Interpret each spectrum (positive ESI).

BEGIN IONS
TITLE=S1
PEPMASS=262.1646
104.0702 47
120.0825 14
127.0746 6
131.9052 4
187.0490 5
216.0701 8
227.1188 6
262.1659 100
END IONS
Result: Small ions: 104.0702 C4H10NO2+. Ranked ion formulas (unconfirmed): C12H24NO5+ (score 0.37, explains 41%). Observed at 2.3 min.

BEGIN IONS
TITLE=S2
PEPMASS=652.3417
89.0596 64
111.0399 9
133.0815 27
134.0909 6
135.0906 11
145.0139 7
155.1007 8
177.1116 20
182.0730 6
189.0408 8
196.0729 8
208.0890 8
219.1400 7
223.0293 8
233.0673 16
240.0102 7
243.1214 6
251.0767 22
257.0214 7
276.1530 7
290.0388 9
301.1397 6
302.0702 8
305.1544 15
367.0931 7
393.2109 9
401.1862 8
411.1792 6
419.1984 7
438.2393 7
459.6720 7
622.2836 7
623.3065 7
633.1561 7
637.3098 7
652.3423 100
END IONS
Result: Small ions: 135.0906 C8H11N2+, 89.0596 C4H9O2+. Commonly read as 89.0596 (polyethylene glycol unit), though other structures fit. Observed at 2.8 min.

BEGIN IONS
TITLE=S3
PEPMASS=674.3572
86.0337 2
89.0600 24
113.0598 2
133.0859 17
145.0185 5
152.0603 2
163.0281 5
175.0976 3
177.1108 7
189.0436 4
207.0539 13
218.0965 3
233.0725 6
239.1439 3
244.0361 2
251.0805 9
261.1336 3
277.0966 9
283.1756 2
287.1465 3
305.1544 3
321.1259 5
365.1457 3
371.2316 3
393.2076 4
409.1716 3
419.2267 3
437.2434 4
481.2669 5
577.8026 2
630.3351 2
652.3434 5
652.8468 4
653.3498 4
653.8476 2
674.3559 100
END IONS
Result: Small ions: 133.0859 C6H13O3+, 113.0598 C6H9O2+, 89.0600 C4H9O2+. Commonly read as 133.0859 (polyethylene glycol unit), 89.0600 (polyethylene glycol unit), though other structures fit. Observed at 2.7 min.

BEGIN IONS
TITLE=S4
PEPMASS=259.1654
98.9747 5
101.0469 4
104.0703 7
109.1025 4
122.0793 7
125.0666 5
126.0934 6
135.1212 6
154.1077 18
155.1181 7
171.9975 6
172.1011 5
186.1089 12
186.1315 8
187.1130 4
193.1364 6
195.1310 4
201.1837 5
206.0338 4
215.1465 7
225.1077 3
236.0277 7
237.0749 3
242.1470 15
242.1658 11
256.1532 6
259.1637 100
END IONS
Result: Small ions: 155.1181 C8H15N2O+, 154.1077 C6H12N5+, 104.0703 C4H10NO2+. Observed at 1.8 min.

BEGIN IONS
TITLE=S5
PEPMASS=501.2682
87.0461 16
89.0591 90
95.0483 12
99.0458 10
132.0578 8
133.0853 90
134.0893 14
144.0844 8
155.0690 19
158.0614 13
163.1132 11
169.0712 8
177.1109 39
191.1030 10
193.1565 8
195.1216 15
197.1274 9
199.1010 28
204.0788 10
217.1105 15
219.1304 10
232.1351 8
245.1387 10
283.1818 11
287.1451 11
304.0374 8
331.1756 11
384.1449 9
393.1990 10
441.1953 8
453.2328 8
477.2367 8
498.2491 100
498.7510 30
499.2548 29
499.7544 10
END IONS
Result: Small ions: 89.0591 C4H9O2+. Commonly read as 89.0591 (polyethylene glycol unit), though other structures fit. Observed at 2.6 min.

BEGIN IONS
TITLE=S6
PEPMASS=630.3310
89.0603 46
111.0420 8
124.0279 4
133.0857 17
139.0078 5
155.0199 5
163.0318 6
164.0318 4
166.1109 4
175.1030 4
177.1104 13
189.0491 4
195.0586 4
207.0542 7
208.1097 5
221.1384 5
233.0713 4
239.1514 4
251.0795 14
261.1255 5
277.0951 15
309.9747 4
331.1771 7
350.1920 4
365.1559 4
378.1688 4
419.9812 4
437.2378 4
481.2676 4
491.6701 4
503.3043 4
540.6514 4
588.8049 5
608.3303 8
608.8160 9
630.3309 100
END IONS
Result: Small ions: 133.0857 C6H13O3+, 89.0603 C4H9O2+. Commonly read as 133.0857 (polyethylene glycol unit), 89.0603 (polyethylene glycol unit), though other structures fit. Observed at 2.7 min.

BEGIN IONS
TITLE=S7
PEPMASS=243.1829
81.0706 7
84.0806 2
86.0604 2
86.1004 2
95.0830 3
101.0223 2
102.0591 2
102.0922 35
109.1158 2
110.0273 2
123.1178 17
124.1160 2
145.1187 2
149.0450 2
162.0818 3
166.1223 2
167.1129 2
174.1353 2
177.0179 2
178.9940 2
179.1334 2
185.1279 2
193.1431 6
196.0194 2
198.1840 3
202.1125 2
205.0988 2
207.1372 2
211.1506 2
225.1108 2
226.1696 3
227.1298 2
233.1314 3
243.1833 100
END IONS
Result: Small ions: 84.0806 C5H10N+, 81.0706 C6H9+. Observed at 3.1 min.

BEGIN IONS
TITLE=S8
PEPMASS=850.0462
92.0455 7
113.0717 7 C5H9N2O+
139.9850 11
149.9454 6
173.9945 6 C7H5KNO2+
208.9569 5
227.9272 7 C3H2NO7S2+
243.9408 13
245.9366 18 C3H4NO8S2+
247.9298 7
254.9659 8
255.9660 7
264.9340 6
276.1131 9
315.0850 7
319.9337 10
327.0410 8
328.9739 7
340.9279 8
346.9870 7
355.0318 6
359.9475 9
431.9579 6
451.9367 6
452.9488 6
471.9627 6
534.9853 7
543.9642 13
547.0663 6
571.2220 8
583.9610 13
655.9679 11
675.9802 25
676.9705 7
807.9975 100 C33H19KN7O10S3+ (C3H6 lost)
808.9968 31
END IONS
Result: Tentative composition C36H25KN7O10S3+. (p = 0.58). Observed at 2.4 min.

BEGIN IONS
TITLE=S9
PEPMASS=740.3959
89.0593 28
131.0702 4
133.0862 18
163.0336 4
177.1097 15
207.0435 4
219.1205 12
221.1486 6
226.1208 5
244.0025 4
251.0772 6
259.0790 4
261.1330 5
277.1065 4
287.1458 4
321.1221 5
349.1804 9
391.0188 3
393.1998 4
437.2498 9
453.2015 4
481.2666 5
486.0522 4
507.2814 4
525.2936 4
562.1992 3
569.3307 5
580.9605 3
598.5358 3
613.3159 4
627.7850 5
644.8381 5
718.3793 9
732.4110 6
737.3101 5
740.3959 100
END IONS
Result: Small ions: 133.0862 C6H13O3+, 131.0702 C6H11O3+, 89.0593 C4H9O2+. Commonly read as 133.0862 (polyethylene glycol unit), 89.0593 (polyethylene glycol unit), though other structures fit. Observed at 2.8 min.

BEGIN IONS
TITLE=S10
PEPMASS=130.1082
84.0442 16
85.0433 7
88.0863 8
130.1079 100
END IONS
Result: Ion formula C4H12N5+; adduct and structure open. A better scan would help confirm this. Observed at 0.6 min.

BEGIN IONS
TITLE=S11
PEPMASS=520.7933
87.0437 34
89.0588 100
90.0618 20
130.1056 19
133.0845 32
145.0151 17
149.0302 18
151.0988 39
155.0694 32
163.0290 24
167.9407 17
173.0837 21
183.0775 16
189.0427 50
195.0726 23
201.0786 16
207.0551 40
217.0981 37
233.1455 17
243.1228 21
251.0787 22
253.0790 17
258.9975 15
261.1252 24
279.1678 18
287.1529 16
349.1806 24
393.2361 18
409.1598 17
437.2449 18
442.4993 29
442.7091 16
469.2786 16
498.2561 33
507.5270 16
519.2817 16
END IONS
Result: Small ions: 89.0588 C4H9O2+, 87.0437 C4H7O2+. Commonly read as 89.0588 (polyethylene glycol unit), though other structures fit. Observed at 2.6 min.

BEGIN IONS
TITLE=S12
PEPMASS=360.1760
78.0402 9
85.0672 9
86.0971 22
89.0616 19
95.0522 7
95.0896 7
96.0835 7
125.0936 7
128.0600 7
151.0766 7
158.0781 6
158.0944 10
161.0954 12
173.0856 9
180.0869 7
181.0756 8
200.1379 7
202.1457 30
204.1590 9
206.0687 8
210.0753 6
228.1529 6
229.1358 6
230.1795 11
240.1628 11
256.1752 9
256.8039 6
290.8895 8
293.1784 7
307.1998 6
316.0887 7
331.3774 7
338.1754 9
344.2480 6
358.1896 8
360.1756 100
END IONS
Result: Small ions: 86.0971 C5H12N+. Commonly read as 86.0971 (leucine or isoleucine immonium), though other structures fit. Observed at 2.6 min.

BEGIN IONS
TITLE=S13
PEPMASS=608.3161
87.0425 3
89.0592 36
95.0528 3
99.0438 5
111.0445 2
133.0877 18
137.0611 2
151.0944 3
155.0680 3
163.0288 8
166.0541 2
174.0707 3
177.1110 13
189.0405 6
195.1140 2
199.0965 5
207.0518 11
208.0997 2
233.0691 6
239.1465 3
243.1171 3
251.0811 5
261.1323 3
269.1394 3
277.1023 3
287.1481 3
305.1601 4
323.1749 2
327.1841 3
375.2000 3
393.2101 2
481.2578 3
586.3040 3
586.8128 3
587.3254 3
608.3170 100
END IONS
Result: Small ions: 111.0445 C6H7O2+, 89.0592 C4H9O2+. Commonly read as 89.0592 (polyethylene glycol unit), though other structures fit. Observed at 2.7 min.

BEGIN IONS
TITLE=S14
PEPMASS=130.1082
84.0435 11
85.0498 4
88.0856 25
89.0823 5
97.9676 5
113.0812 11 C4H9N4+ (NH3 lost)
130.1080 100 precursor
END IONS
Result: Ion C4H12N5+, likely [M+H]+ of C4H11N5; structure open. A better scan would help confirm this. (p = 0.74). Observed at 2.2 min.

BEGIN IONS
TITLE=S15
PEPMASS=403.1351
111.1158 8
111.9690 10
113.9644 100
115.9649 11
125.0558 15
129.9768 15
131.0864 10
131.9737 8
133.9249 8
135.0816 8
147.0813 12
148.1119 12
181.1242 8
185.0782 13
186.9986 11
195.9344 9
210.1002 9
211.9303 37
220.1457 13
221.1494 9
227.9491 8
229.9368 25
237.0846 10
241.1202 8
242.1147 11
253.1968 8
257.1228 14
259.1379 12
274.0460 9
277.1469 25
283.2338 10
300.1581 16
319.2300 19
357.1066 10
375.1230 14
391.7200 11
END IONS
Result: Small ions: 148.1119 C10H14N+, 111.1158 C8H15+. Observed at 3.3 min.

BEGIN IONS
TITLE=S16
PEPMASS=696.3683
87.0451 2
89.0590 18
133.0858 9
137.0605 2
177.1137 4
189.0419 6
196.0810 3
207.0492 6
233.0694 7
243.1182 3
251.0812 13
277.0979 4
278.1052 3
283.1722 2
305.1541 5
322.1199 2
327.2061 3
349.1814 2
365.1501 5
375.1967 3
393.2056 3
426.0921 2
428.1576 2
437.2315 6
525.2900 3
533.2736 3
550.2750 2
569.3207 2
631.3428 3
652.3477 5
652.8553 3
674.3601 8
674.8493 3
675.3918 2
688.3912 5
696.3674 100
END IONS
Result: Small ions: 133.0858 C6H13O3+, 89.0590 C4H9O2+. Commonly read as 133.0858 (polyethylene glycol unit), 89.0590 (polyethylene glycol unit), though other structures fit. Observed at 2.7 min.
